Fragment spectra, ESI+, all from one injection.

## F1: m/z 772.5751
57.0332 64 C3H5O+
59.0488 26 C3H7O+
69.0697 2
75.0440 1
81.0695 12 C6H9+
87.0440 3
97.0642 9 C6H9O+
99.0800 42 C6H11O+
101.0960 9 C6H13O+
107.0861 1
115.0750 51 C6H11O2+
117.0906 21 C6H13O2+
157.1219 100 C9H17O2+
159.1382 3
175.1330 4
184.0734 3
215.1635 3
231.8839 1
233.1742 2
304.2431 1
342.1468 1
399.6646 1
ID: Ion C39H82NO13+, likely [M+NH4]+ of C39H78O13; structure open. Observed at 19.8 min.
Candidates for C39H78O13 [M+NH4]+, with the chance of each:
  0.13 C=CCOCC(C)OCC(C)OCC(C)OCC(C)OCC(C)OCC(C)OCC(C)OCC(C)OCC(C)OCC(C)OCC(C)OCC(C)O (in silico)
  0.06 C=CCOC(C)COC(C)COC(C)COC(C)COC(C)COC(C)COC(C)COC(C)COC(C)COC(C)COC(C)COC(C)CO (in silico)
  0.81 something else

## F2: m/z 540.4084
57.0334 1
57.0697 1
59.0488 4
71.0853 3
85.1008 3
87.0435 2
89.0594 24 C4H9O2+
103.0385 2
107.0700 3
117.0543 100 C5H9O3+
121.0849 1
130.0859 1
131.0705 3
133.0857 32 C6H13O3+
157.1221 1
161.0806 16 C7H13O4+
175.0959 1
177.1119 8 C8H17O4+
209.1370 1
311.1690 1
355.1951 6 C15H31O9+
ID: [M+NH4]+ of C27H54O9; probably CCCCCCCCCCCCOCCOCCOCCOCCOCCOCCOCC(=O)OC or a near isomer. Observed at 19.8 min.
Candidates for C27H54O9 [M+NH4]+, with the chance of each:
  0.76 CCCCCCCCCCCCOCCOCCOCCOCCOCCOCCOCC(=O)OC
  0.24 something else

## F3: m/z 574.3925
57.0695 2
59.0488 4
71.0852 8 C5H11+
85.1008 7 C6H13+
87.0436 5 C4H7O2+
89.0593 3
117.0542 100 C5H9O3+
121.0644 6 C8H9O+
131.0697 2
133.0856 3
147.0801 4
149.0954 1
161.0806 12 C7H13O4+
165.0906 9 C10H13O2+
175.0958 2
179.1058 1
191.1060 1
209.1166 4
247.2050 20 C17H27O+
273.2213 1
291.2312 26 C19H31O2+
335.2553 1
ID: Tentatively CCCCCCCCCc1ccc(OCCOCCOCCOCCOCCOCCOCC(=O)OC)cc1 or a related isomer (C30H52O9, [M+NH4]+). Observed at 20.0 min.
Candidates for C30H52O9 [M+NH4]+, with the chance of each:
  0.41 CCCCCCCCCc1ccc(OCCOCCOCCOCCOCCOCCOCC(=O)OC)cc1
  0.19 CCCCCCCCCc1ccc(OCCOCCOCCOCCOCCOCCOCCC(=O)O)cc1
  0.40 something else

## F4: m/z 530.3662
57.0698 2
59.0488 4 C3H7O+
71.0852 8 C5H11+
85.1008 7 C6H13+
87.0437 3
89.0594 3
117.0543 100 C5H9O3+
121.0645 7 C8H9O+
131.0701 3
133.0856 2
135.0802 2
147.0803 4
161.0807 10 C7H13O4+
165.0907 12 C10H13O2+
175.0961 1
179.1069 1
209.1170 4
241.1433 2
247.2053 18 C17H27O+
273.2204 1
291.2314 26 C19H31O2+
530.3682 1 precursor
ID: Tentatively CCCCCCCCCc1ccc(OCCOCCOCCOCCOCCOCC(=O)OC)cc1 or a related isomer (C28H48O8, [M+NH4]+). Observed at 20.0 min.
Candidates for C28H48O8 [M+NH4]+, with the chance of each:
  0.27 CCCCCCCCCc1ccc(OCCOCCOCCOCCOCCOCC(=O)OC)cc1
  0.09 CCCCCCC(C)(C)c1ccc(OCCOCCOCCOCCOCCOCC(=O)OC)cc1 (in silico)
  0.64 something else

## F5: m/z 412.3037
69.0698 7 C5H9+
83.0851 9 C6H11+
109.1009 5 C8H13+
117.0543 31 C5H9O3+
119.0857 4
121.0652 5 C8H9O+
125.1323 13 C9H17+
149.0958 7 C10H13O+
151.1115 4
159.1172 4 C12H15+
173.1322 14 C13H17+
177.0911 7 C11H13O2+
219.1738 100 C15H23O+
238.0928 4
253.1944 5
255.1216 11 C13H19O5+
255.2112 6
331.2261 5 C21H31O3+ (loss of C2H11NO2)
366.2812 3
376.3181 91
380.2939 22
394.2810 5
ID: Ion formula probably C23H42NO5+. This scan alone may not settle the call. Observed at 20.2 min.

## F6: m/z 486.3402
59.0489 3
71.0853 4 C5H11+
85.1010 4 C6H13+
87.0438 2
89.0593 2
117.0544 100 C5H9O3+
119.0494 1
121.0646 17 C8H9O+
135.0802 8 C9H11O+
139.0754 1
147.0805 4
149.0958 8 C10H13O+
161.0808 9 C7H13O4+
163.1114 5 C11H15O+
165.0909 16 C10H13O2+
177.0903 2
179.1047 2
197.1170 4
209.1168 8 C12H17O3+
247.2059 1
291.2314 7 C19H31O2+
486.3344 4
ID: Tentatively CCCCCCCCCc1ccc(OCCOCCOCCOCCOCC(=O)OC)cc1 or a related isomer (C26H44O7, [M+NH4]+). Observed at 20.3 min.

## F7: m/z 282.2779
69.0695 9 C5H9+
81.0694 8 C6H9+
83.0851 15 C6H11+
95.0851 11 C7H11+
97.1007 21 C7H13+
100.0752 8 C5H10NO+
109.1007 9 C8H13+
111.0800 6 C7H11O+
111.1164 15 C8H15+
114.0909 13 C6H12NO+
121.1007 11 C9H13+
123.1164 7 C9H15+
125.0956 7 C8H13O+
128.1065 11 C7H14NO+
135.1164 18 C10H15+
139.1112 7 C9H15O+
142.1222 8 C8H16NO+
149.1321 14 C11H17+
163.1477 10
247.2413 43 C18H31+ (loss of H2O + NH3)
265.2518 34 C18H33O+ (loss of NH3)
282.2783 100 precursor
ID: Tentatively the lipid FA 18:1 amide (C18H35NO, [M+H]+). Observed at 20.3 min.

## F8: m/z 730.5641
57.0698 8 C4H9+
59.0489 100 C3H7O+
77.0594 2
97.1009 4
100.0755 3
101.0960 5 C6H13O+
115.0753 3
115.1116 41 C7H15O+
117.0908 37 C6H13O2+
133.1011 1
159.1376 1
165.0901 2
167.1067 2
173.1534 63 C10H21O2+
175.1322 4
184.0729 5
221.1526 2
231.1960 2
233.1745 2
506.9815 1
651.0533 2
730.5651 12 precursor
ID: Ion C37H80NO12+, likely [M+NH4]+ of C37H76O12; structure open. Likely class: Organooxygen compounds. Observed at 20.3 min.
Candidates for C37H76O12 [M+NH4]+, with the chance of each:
  0.35 CCCCOCC(C)OCC(C)OCC(C)OCC(C)OCC(C)OCC(C)OCC(C)OCC(C)OCC(C)OCC(C)OCC(C)O
  0.20 CCCCOC(C)COC(C)COC(C)COC(C)COC(C)COC(C)COC(C)COC(C)COC(C)COC(C)COC(C)CO
  0.03 CCCCOCCCOCCCOCCCOCCCOCCCOCCCOCCCOCCCOCCCOCCCOCCCO
  0.42 something else

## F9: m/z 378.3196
57.0701 9 C4H9+
59.0495 3
71.0852 21 C5H11+
83.0855 2
85.1008 24 C6H13+
87.0442 2
89.0597 2
99.1168 3
103.0393 3
103.0754 1
107.0699 8 C4H11O3+
111.1172 2
113.1327 3
117.0543 100 C5H9O3+
119.0705 3
147.0654 3
171.1165 2
179.0911 25 C7H15O5+
253.1970 2
346.2779 2
361.2990 2
363.2497 3
ID: Tentatively methyl 2-[2-(2-tridecoxyethoxy)ethoxy]acetate, CCCCCCCCCCCCCOCCOCCOCC(=O)OC or a related isomer (C20H40O5, [M+NH4]+). Observed at 20.4 min.
Candidates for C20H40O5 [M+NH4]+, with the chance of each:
  0.52 methyl 2-[2-(2-tridecoxyethoxy)ethoxy]acetate, CCCCCCCCCCCCCOCCOCCOCC(=O)OC
  0.48 something else

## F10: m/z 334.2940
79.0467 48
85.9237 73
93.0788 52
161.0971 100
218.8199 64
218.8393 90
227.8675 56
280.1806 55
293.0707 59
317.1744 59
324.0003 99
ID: Ion formula probably C18H40NO4+. This ion alone may not settle the call. Observed at 20.6 min.

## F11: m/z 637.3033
57.0695 2
83.0487 2
147.1165 5 C11H15+
189.1632 3
239.0467 6 C11H12O4P+
295.1092 5 C15H20O4P+
337.0230 31 C11H15O8P2+
351.1712 2
355.0330 1
393.0855 52 C15H23O8P2+
411.0967 1
449.1490 2
469.1172 14 C21H27O8P2+
525.1791 73 C25H35O8P2+
581.2417 100 C29H43O8P2+ (loss of C4H8)
637.3026 4 precursor
ID: Tentatively CC(C)(C)c1ccc(OP2(=O)OCC3(CO2)COP(=O)(Oc2ccc(C(C)(C)C)cc2C(C)(C)C)OC3)c(C(C)(C)C)c1 (C33H50O8P2, [M+H]+). Likely class: Organic phosphoric acids and derivatives. Observed at 20.6 min.
Candidates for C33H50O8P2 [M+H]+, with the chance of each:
  0.65 CC(C)(C)c1ccc(OP2(=O)OCC3(CO2)COP(=O)(Oc2ccc(C(C)(C)C)cc2C(C)(C)C)OC3)c(C(C)(C)C)c1
  0.35 something else

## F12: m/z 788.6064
57.0338 3
57.0702 8 C4H9+
59.0495 100 C3H7O+
100.0763 4
101.0966 5 C6H13O+
115.0759 3
115.1115 40 C7H15O+
117.0907 34 C6H13O2+
173.1533 52 C10H21O2+
175.1348 3
184.0735 7
336.6946 2
378.2307 2
538.4036 2
688.4036 2
ID: Ion C40H86NO13+, likely [M+NH4]+ of C40H82O13; structure open. Observed at 20.7 min.
Candidates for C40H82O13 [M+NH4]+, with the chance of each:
  0.40 CCCCOCC(C)OCC(C)OCC(C)OCC(C)OCC(C)OCC(C)OCC(C)OCC(C)OCC(C)OCC(C)OCC(C)OCC(C)O
  0.26 CCCCOC(C)COC(C)COC(C)COC(C)COC(C)COC(C)COC(C)COC(C)COC(C)COC(C)COC(C)COC(C)CO
  0.34 something else

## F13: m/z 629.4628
59.0493 2
67.0540 6 C5H7+
81.0695 11 C6H9+
83.0852 5 C6H11+
95.0852 15 C7H11+
96.0808 3
109.1008 15 C8H13+
121.1008 4 C9H13+
123.1165 11 C9H15+
131.0858 3
145.1011 3
147.1168 2
159.1173 3
165.1639 3
228.2322 5 C14H30NO+
243.2103 10 C18H27+
252.2313 6 C16H30NO+
260.2368 53 C18H30N+
304.2623 4
306.2788 39 C20H36NO+
470.4348 100 C32H56NO+
488.4457 60 C32H58NO2+
ID: Probably PE-Cer 32:3;O2, C34H65N2O6P, as [M+H]+. This scan alone may not settle the call. Observed at 20.7 min.

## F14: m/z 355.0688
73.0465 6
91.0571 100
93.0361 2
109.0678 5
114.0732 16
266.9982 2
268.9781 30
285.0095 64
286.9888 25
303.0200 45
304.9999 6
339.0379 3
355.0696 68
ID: Reads as siloxane background ion. This scan alone may not settle the call. Observed at 20.9 min.

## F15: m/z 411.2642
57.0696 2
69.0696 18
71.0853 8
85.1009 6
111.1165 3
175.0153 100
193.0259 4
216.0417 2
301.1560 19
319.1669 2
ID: Tentative formulas, best first: C23H40O4P+, score 0.34. Low-mass fragments fit 85.1009 C6H13+, 71.0853 C5H11+, 69.0696 C5H9+. Observed at 20.9 min.

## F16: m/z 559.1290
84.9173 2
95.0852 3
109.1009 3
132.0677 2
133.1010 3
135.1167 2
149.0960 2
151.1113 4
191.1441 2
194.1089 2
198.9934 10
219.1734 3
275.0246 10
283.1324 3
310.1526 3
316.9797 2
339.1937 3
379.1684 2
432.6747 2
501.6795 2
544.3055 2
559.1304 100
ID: Low-mass fragments fit 151.1113 C10H15O+, 149.0960 C10H13O+, 135.1167 C10H15+, 133.1010 C10H13+, 109.1009 C8H13+, 95.0852 C7H11+. Observed at 20.9 min.

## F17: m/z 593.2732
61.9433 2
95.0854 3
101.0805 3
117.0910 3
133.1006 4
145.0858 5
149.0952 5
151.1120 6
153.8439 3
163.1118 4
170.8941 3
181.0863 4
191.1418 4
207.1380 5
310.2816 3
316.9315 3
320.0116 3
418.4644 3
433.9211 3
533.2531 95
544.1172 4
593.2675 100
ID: Losses from the precursor: C2H4O2 to 533.2531. Low-mass fragments fit 149.0952 C10H13O+, 145.0858 C7H13O3+. Observed at 21.0 min.

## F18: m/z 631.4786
69.0696 2
79.0539 3
81.0695 4 C6H9+
83.0851 2
91.0540 2
93.0696 2
95.0853 5 C7H11+
97.1008 3
109.1011 3
119.0851 4
121.1008 2
123.1164 2
133.1008 3
147.1165 2
228.2312 3
245.2259 4 C18H29+
252.2316 27 C16H30NO+
262.2524 77 C18H32N+
306.2783 4 C20H36NO+
472.4502 100 C32H58NO+
490.4607 40 C32H60NO2+
573.2292 5
ID: Probably PE-Cer 32:2;O2, C34H67N2O6P, as [M+H]+. Observed at 21.1 min.

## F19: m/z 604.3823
87.0437 21 C4H7O2+
95.0847 1
109.1007 2
121.0644 6 C8H9O+
125.0955 1
151.1114 3
159.0645 2
163.0751 17 C10H11O2+
177.1271 100 C12H17O+ (piece *Cc1cc(C)c(O)c(C(C)(C)C)c1)
179.1419 1
207.1012 79 C12H15O3+
219.1373 12 C14H19O2+ (piece *C(=O)CCc1cc(C)c(O)c(C(C)(C)C)c1)
229.1788 5 C13H25O3+
263.1636 91 C16H23O3+ (piece *CCOC(=O)CCc1cc(C)c(O)c(C(C)(C)C)c1)
307.1180 1
340.2216 1
375.0021 1
403.6619 1
448.7738 1
574.8181 1
579.5289 1
604.3843 4 precursor
ID: Likely Cc1cc(CCC(=O)OCCOCCOCCOC(=O)CCc2cc(C)c(O)c(C(C)(C)C)c2)cc(C(C)(C)C)c1O (C34H50O8, [M+NH4]+). Likely class: Benzene and substituted derivatives. Observed at 21.1 min.
Candidates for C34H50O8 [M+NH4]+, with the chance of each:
  0.84 Cc1cc(CCC(=O)OCCOCCOCCOC(=O)CCc2cc(C)c(O)c(C(C)(C)C)c2)cc(C(C)(C)C)c1O
  0.16 something else

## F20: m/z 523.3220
62.0129 1
123.1167 1
151.1110 2
159.0647 6 C7H11O4+
181.0468 6 C7H10NaO4+
219.1741 1
265.2530 2
287.2030 1
305.2454 2
350.3065 1
355.2810 1
365.2653 28 C20H38NaO4+
381.2992 17 C23H41O4+
392.3568 1
403.2811 19 C23H40NaO4+
411.2685 3
463.3022 100 C25H44NaO6+ (loss of C2H4O2)
488.5300 1
523.3234 61 precursor
ID: Ion C27H48NaO8+, likely [M+Na]+ of C27H48O8; structure open. Observed at 21.2 min.
Candidates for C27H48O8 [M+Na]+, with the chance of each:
  0.30 2,3-diacetyloxypropyl 12-acetyloxyoctadecanoate, CCCCCCC(CCCCCCCCCCC(=O)OCC(COC(C)=O)OC(C)=O)OC(C)=O
  0.13 1,3-diacetyloxypropan-2-yl 12-acetyloxyoctadecanoate, CCCCCCC(CCCCCCCCCCC(=O)OC(COC(C)=O)COC(C)=O)OC(C)=O
  0.10 CCCCCCCC(CCCCCCCCCC(=O)OCC(COC(C)=O)OC(C)=O)OC(C)=O
  0.05 2,3-diacetyloxypropyl 10-acetyloxyoctadecanoate, CCCCCCCCC(CCCCCCCCC(=O)OCC(COC(C)=O)OC(C)=O)OC(C)=O
  0.04 2,3-diacetyloxypropyl 3-acetyloxyoctadecanoate, CCCCCCCCCCCCCCCC(CC(=O)OCC(COC(C)=O)OC(C)=O)OC(C)=O
  0.38 something else

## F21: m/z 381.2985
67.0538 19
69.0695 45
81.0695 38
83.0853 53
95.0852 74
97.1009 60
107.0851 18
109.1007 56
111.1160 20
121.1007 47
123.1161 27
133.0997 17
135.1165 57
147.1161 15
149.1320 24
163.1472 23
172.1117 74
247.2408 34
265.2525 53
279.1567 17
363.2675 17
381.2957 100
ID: Low-mass fragments fit 172.1117 C12H14N+, 163.1472 C12H19+, 149.1320 C11H17+, 147.1161 C11H15+, 135.1165 C10H15+, 123.1161 C9H15+, 121.1007 C9H13+, 111.1160 C8H15+, 109.1007 C8H13+, 107.0851 C8H11+, 97.1009 C7H13+, 95.0852 C7H11+, 83.0853 C6H11+, 81.0695 C6H9+, 69.0695 C5H9+, 67.0538 C5H7+. Observed at 21.2 min.

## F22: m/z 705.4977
57.0699 2
71.0853 13 C5H11+
85.1010 13 C6H13+
151.1114 2
165.1275 1
251.0475 2
259.2433 1
327.0778 68 C18H16O4P+
453.2185 100 C27H34O4P+
579.3591 62 C36H52O4P+
676.3475 1
705.5060 13 precursor
ID: Ion formula probably C45H70O4P+. Likely class: Organic phosphoric acids and derivatives. Observed at 21.2 min.
Candidates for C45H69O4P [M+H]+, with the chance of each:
  0.09 tris(2-nonylphenyl) phosphate, CCCCCCCCCc1ccccc1OP(=O)(Oc1ccccc1CCCCCCCCC)Oc1ccccc1CCCCCCCCC
  0.07 tris[2-(7-methyloctyl)phenyl] phosphate, CC(C)CCCCCCc1ccccc1OP(=O)(Oc1ccccc1CCCCCCC(C)C)Oc1ccccc1CCCCCCC(C)C
  0.07 tris(4-nonylphenyl) phosphate, CCCCCCCCCc1ccc(OP(=O)(Oc2ccc(CCCCCCCCC)cc2)Oc2ccc(CCCCCCCCC)cc2)cc1
  0.04 CCCCCCC(C)(C)c1ccc(OP(=O)(Oc2ccc(C(C)(C)CCCCCC)cc2)Oc2ccc(C(C)(C)CCCCCC)cc2)cc1 (in silico)
  0.73 something else

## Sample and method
Source given for the study: environmental samples
MS platform: LTQ Orbitrap Elite
Study design: Bulk seawater dissolved organic matter from a diatom bloom time series (SeaScape2019 Bloom 1+2) was profiled by non-targeted metabolomics. Samples were collected on successive days, with blanks and QC runs.
Extract: solid phase extraction, PPL 200 mg
Material: bulk seawater dissolved organic matter
Project: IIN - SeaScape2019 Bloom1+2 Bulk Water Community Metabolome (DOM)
